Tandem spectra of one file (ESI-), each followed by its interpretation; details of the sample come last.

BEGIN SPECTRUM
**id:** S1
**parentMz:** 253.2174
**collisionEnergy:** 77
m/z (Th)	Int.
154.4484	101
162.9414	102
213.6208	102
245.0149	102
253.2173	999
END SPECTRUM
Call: Best ion formula, uncertain: C16H29O2-. A better scan would help confirm this. Eluted at 8.6 min.

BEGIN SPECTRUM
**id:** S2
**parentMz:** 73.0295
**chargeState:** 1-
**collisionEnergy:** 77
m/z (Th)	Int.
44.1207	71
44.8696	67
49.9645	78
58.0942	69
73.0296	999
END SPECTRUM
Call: Composition C3H5O2-; not identified further. A better scan would help confirm this. Eluted at 8.6 min.

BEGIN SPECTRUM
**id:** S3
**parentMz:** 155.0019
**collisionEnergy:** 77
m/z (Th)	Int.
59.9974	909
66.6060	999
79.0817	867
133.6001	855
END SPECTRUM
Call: Best ion formula, uncertain: C3H7O5S-. A better scan would help confirm this. Much of the strong signal is not assigned to this ion. Eluted at 8.6 min.

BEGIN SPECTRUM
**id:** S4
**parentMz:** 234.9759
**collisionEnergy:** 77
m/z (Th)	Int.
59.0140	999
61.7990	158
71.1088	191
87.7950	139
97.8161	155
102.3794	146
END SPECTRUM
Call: Reads as inorganic or metal-containing ion. A better scan would help confirm this. Estimated probability 0.78. Eluted at 8.6 min.

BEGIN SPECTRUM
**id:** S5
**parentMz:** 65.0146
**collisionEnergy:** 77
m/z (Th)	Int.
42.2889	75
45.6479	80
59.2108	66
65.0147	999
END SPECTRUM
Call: Best ion formula, uncertain: C3HN2-. A better scan would help confirm this. Eluted at 8.6 min.

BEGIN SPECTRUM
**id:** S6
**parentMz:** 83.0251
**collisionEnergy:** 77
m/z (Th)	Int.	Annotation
41.0146	509
46.4501	64
50.8212	56
68.0016	72	C2N2O-•
83.0253	999	C3H3N2O- (precursor)
END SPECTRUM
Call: C3H3N2O-; most likely C3H4N2O as [M-H]-. No structure assigned. Estimated probability 0.98. Eluted at 8.6 min.
Candidates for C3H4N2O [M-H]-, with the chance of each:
N-cyanoacetamide, CC(=O)NC#N (0.43)
not listed (0.57)

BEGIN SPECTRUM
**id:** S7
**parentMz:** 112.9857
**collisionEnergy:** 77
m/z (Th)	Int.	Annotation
68.9182	118
68.9959	999	CF3- (loss of CO2)
84.5494	114
94.4112	120
END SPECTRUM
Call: [M-H]- of C2HF3O2, probably Trifluoroacetic acid, O=C(O)C(F)(F)F. A better scan would help confirm this. Estimated probability 0.78. Eluted at 8.6 min.
Candidates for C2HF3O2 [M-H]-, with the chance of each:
Trifluoroacetic acid, O=C(O)C(F)(F)F (0.78)
not listed (0.22)

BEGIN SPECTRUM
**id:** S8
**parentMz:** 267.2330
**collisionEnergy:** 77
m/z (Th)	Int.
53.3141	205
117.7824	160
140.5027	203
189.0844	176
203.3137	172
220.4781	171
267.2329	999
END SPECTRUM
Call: Composition C17H31O2-; not identified further. A better scan would help confirm this. Much of the strong signal is not assigned to this ion. Eluted at 8.6 min.

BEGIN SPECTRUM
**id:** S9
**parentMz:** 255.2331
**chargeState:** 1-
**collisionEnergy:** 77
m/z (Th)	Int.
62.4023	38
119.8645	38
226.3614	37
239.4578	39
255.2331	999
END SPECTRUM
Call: Best ion formula, uncertain: C16H31O2-. A better scan would help confirm this. Eluted at 8.6 min.

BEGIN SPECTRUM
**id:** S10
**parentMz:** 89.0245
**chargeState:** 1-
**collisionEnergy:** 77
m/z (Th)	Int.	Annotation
40.3499	56
41.0031	85	C2HO- (loss of CH4O2)
43.0189	486	C2H3O- (loss of CH2O2)
49.3911	55
70.2292	61
89.0245	999	C3H5O3- (precursor)
END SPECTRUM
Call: Composition C3H5O3-; not identified further. Estimated probability 1.00. Eluted at 8.7 min.

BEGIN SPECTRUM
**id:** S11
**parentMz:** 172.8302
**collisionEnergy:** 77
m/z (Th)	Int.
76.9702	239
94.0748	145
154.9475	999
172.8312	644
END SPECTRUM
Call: Reads as inorganic or metal-containing ion. Estimated probability 0.80. The spectrum may be mixed. Eluted at 8.7 min.

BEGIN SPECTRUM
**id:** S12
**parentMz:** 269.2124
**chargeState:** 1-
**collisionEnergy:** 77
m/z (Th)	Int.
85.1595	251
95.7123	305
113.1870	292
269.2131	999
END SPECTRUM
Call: Best ion formula, uncertain: C16H29O3-. A better scan would help confirm this. Eluted at 8.7 min.

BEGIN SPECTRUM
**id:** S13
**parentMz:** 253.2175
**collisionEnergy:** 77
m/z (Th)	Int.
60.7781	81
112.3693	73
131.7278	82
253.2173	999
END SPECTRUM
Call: Best ion formula, uncertain: C16H29O2-. A better scan would help confirm this. Eluted at 8.7 min.

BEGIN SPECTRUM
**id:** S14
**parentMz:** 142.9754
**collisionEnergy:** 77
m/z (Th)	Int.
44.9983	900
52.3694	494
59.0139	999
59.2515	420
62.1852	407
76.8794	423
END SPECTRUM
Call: Reads as salt cluster ion (C3H4O4K-). A better scan would help confirm this. Estimated probability 0.95. Eluted at 8.7 min.

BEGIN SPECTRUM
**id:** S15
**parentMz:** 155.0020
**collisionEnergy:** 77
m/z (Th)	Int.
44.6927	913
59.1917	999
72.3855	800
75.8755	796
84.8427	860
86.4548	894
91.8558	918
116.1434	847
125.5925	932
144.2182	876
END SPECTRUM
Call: Best ion formula, uncertain: C3H7O5S-. A better scan would help confirm this. Much of the strong signal is not assigned to this ion. Eluted at 8.7 min.

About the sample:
Organism: Escherichia coli
Instrument: Thermo Orbitrap Exploris 240
Strain: clinical isolate
Dose: 4x MIC
Time: 2 h
Material: bacterial cell pellet
Data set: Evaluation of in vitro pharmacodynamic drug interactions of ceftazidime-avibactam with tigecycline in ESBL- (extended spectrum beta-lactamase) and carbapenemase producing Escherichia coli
